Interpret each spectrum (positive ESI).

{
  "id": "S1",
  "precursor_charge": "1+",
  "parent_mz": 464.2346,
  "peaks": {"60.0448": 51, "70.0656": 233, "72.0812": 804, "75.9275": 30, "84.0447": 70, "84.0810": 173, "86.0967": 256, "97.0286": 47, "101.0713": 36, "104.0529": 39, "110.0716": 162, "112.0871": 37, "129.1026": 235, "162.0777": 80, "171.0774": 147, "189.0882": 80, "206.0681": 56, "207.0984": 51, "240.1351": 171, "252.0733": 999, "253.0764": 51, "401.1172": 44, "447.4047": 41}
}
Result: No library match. No formula scored well. Fragments with one fitting formula: 171.0774 C7H11N2O3+, 162.0777 C7H8N5+, 129.1026 C6H13N2O+, 110.0716 C5H8N3+, 86.0967 C5H12N+, 84.0810 C5H10N+, 84.0447 C4H6NO+, 72.0812 C4H10N+, 70.0656 C4H8N+, 60.0448 C2H6NO+. Possible markers: 110.0716 (histidine immonium), 86.0967 (leucine or isoleucine immonium), 84.0810 (lysine or pipecolate immonium). tR 29 s.

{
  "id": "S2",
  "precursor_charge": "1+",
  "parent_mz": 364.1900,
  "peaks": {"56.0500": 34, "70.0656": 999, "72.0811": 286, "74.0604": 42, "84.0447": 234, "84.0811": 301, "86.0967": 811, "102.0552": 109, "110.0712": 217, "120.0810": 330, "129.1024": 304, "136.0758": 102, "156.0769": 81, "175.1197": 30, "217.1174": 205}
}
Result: Tentative composition C15H30N3O5S+. tR 149 s.
Peak assignments: 156.0769 C6H10N3O2+ | 136.0758 C8H10NO+ | 129.1024 C6H13N2O+ | 120.0810 C8H10N+ | 110.0712 C5H8N3+ | 102.0552 C4H8NO2+ | 86.0967 C5H12N+ | 84.0811 C5H10N+ | 84.0447 C4H6NO+ | 74.0604 C3H8NO+ | 72.0811 C4H10N+ | 70.0656 C4H8N+

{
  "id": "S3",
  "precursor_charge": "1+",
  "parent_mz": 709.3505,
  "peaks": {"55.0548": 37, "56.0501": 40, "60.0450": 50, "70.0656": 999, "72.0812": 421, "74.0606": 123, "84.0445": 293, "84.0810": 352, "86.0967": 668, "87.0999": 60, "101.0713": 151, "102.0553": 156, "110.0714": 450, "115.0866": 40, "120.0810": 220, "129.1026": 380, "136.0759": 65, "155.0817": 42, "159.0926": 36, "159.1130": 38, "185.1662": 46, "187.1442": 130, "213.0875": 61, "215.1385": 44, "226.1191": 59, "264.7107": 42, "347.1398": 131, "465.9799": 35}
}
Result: Tentative composition C34H50N6NaO9+. This ion alone may not settle the call. tR 186 s.
Peak assignments: 347.1398 C21H19N2O3+ | 226.1191 C10H16N3O3+ | 215.1385 C10H19N2O3+ | 213.0875 C9H13N2O4+ | 187.1442 C9H19N2O2+ | 155.0817 C7H11N2O2+ | 136.0759 C8H10NO+ | 129.1026 C6H13N2O+ | 120.0810 C8H10N+ | 110.0714 C5H8N3+ | 102.0553 C4H8NO2+ | 101.0713 C4H9N2O+ | 86.0967 C5H12N+ | 84.0810 C5H10N+ | 84.0445 C4H6NO+ | 74.0606 C3H8NO+ | 72.0812 C4H10N+ | 70.0656 C4H8N+ | 60.0450 C2H6NO+ | 56.0501 C3H6N+

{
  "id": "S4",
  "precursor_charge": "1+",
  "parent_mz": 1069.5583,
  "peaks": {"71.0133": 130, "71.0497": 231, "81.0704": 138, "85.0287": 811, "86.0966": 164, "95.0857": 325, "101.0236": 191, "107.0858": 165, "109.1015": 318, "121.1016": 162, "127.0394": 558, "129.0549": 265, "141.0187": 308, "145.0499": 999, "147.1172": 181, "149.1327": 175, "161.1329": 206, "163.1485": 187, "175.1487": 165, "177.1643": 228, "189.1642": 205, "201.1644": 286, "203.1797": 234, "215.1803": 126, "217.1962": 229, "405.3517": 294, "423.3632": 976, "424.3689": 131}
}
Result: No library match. No formula scored well. Fragments with one fitting formula: 163.1485 C12H19+, 161.1329 C12H17+, 149.1327 C11H17+, 147.1172 C11H15+, 145.0499 C6H9O4+, 141.0187 C6H5O4+, 129.0549 C6H9O3+, 127.0394 C6H7O3+, 121.1016 C9H13+, 109.1015 C8H13+, 107.0858 C8H11+, 101.0236 C4H5O3+, 95.0857 C7H11+, 86.0966 C5H12N+, 85.0287 C4H5O2+, 81.0704 C6H9+, 71.0497 C4H7O+, 71.0133 C3H3O2+. Possible markers: 86.0966 (leucine or isoleucine immonium). tR 316 s.

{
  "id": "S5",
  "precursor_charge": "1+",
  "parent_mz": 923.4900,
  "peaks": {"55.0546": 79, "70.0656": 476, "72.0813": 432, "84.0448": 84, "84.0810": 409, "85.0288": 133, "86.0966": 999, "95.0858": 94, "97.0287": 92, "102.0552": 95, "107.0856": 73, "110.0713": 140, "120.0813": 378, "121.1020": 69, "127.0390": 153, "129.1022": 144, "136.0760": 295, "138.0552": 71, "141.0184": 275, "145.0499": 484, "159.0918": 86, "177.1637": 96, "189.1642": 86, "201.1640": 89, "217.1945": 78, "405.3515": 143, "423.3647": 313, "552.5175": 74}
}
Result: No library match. No formula scored well. Fragments with one fitting formula: 159.0918 C10H11N2+, 145.0499 C6H9O4+, 141.0184 C6H5O4+, 138.0552 C7H8NO2+, 136.0760 C8H10NO+, 129.1022 C6H13N2O+, 127.0390 C6H7O3+, 121.1020 C9H13+, 120.0813 C8H10N+, 110.0713 C5H8N3+, 107.0856 C8H11+, 102.0552 C4H8NO2+, 97.0287 C5H5O2+, 95.0858 C7H11+, 86.0966 C5H12N+, 85.0288 C4H5O2+, 84.0810 C5H10N+, 84.0448 C4H6NO+, 72.0813 C4H10N+, 70.0656 C4H8N+, 55.0546 C4H7+. Possible markers: 136.0760 (tyrosine immonium), 120.0813 (phenylalanine immonium), 86.0966 (leucine or isoleucine immonium). tR 317 s.

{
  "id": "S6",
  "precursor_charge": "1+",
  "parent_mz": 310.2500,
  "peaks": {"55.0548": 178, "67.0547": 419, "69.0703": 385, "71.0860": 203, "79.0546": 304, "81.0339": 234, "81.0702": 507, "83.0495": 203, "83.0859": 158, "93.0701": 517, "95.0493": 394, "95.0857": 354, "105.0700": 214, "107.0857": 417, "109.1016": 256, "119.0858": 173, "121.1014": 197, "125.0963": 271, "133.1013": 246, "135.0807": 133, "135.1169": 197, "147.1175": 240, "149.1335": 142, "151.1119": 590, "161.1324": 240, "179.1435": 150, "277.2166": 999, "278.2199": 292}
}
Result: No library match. No formula scored well. Fragments with one fitting formula: 161.1324 C12H17+, 151.1119 C10H15O+, 147.1175 C11H15+, 135.1169 C10H15+, 135.0807 C9H11O+, 133.1013 C10H13+, 125.0963 C8H13O+, 121.1014 C9H13+, 119.0858 C9H11+, 109.1016 C8H13+, 107.0857 C8H11+, 105.0700 C8H9+, 95.0857 C7H11+, 95.0493 C6H7O+, 93.0701 C7H9+, 83.0859 C6H11+, 83.0495 C5H7O+, 81.0702 C6H9+, 81.0339 C5H5O+, 79.0546 C6H7+, 71.0860 C5H11+, 69.0703 C5H9+, 67.0547 C5H7+, 55.0548 C4H7+. tR 455 s.

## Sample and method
Sample origin: Mus musculus
Instrument: Q Exactive
Preparation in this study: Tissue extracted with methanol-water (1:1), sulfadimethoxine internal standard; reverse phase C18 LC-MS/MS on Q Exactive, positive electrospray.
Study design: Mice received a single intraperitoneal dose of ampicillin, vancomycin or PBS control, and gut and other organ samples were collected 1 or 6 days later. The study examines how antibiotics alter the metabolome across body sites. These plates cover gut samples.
Extract: methanol-water (1:1)
Material: stomach
Method: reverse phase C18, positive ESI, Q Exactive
Study: ABX 3D Mouse Plates 1-16
Keywords: 3DMouse
